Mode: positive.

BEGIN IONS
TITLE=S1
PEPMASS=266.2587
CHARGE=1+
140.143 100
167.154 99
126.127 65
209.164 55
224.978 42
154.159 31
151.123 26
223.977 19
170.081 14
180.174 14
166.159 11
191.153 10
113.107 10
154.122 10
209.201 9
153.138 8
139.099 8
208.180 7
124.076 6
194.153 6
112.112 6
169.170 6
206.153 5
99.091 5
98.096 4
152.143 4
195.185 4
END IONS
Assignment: Low-mass fragments fit 169.170 C10H21N2+, 167.154 C10H19N2+, 166.159 C11H20N+, 154.159 C10H20N+, 153.138 C9H17N2+, 151.123 C9H15N2+, 140.143 C9H18N+, 126.127 C8H16N+, 113.107 C6H13N2+, 112.112 C7H14N+, 99.091 C5H11N2+. Candidate ion formulas, none certain: C16H32N3+ 0.11. tR 4921 s.

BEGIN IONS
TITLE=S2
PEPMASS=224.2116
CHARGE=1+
164.143 100 C11H18N+ loss of C2H8N2
167.154 42 C10H19N2+ loss of C3H7N
182.153 41
207.185 14 C13H23N2+ loss of NH3
125.107 14 C7H13N2+ loss of C6H13N
98.096 11 C6H12N+
138.127 10 C9H16N+ loss of C4H10N2
110.096 10 C7H12N+
164.106 10
100.112 9 C6H14N+
181.169 9 C11H21N2+ loss of C2H5N
153.138 8 C9H17N2+ loss of C4H9N
124.112 7 C8H14N+
112.112 7 C7H14N+
165.138 6 C10H17N2+ loss of C3H9N
182.117 6
152.142 5 C10H18N+ loss of C3H8N2
127.122 5 C7H15N2+ loss of C6H11N
END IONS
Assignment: C13H26N3+; most likely C13H25N3 as [M+H]+. No structure assigned. Confidence 0.87. tR 4926 s.
Possible structures for C13H25N3 [M+H]+ (probability): CC(C)C1N2CC3(C)CN1CC(C)(C2)C3N, p=0.11 | none of these, p=0.89

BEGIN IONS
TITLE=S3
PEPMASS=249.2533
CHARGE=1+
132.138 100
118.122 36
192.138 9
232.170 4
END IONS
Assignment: Low-mass fragments fit 132.138 C7H18NO+, 118.122 C6H16NO+. tR 4929 s.

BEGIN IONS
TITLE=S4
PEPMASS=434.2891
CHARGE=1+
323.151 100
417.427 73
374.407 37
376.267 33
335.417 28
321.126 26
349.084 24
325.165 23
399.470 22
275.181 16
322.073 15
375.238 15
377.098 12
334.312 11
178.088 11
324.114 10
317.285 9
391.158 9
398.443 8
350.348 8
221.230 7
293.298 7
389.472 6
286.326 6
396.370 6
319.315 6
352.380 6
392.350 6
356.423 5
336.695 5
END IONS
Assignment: Ion formula probably C25H40NO5+. Some main peaks are unassigned, so the spectrum may be mixed. tR 4939 s.

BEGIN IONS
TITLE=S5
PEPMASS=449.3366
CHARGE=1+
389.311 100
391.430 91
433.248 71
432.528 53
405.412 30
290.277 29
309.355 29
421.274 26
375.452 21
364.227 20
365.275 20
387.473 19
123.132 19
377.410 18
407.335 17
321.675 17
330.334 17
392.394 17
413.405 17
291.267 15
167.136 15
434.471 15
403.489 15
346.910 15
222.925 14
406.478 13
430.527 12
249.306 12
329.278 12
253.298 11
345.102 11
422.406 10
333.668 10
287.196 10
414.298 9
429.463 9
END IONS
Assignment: Ion formula probably C26H45N2O4+. tR 4941 s.

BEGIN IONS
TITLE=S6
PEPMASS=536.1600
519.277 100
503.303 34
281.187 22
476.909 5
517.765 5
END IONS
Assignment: Reads as siloxane background ion. A better scan would help confirm this. Confidence 0.93. tR 4947 s.

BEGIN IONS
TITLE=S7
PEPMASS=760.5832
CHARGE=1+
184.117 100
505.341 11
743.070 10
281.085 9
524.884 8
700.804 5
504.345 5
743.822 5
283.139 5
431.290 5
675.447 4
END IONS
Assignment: Ion formula probably C42H83NO8P+. A better scan would help confirm this. Some main peaks are unassigned, so the spectrum may be mixed. tR 4950 s.

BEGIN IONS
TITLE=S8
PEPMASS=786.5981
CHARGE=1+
184.134 100 C10H18NO2+
768.945 18
701.654 15
769.833 15
726.842 9
727.821 7
728.837 7
768.255 4
END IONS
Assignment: Ion formula probably C44H85NO8P+. Likely class: Glycerophospholipids. Confidence 0.65. tR 4954 s.

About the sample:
Sample origin: Homo sapiens
Mass spectrometer: LTQ Orbitrap Velos
Preparation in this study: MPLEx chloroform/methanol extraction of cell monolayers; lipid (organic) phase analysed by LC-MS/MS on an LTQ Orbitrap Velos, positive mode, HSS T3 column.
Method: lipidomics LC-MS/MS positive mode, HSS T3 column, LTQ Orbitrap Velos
Treatment: icMERS-CoV infection
Material: primary human airway epithelial cells
Time: 12 h
Study: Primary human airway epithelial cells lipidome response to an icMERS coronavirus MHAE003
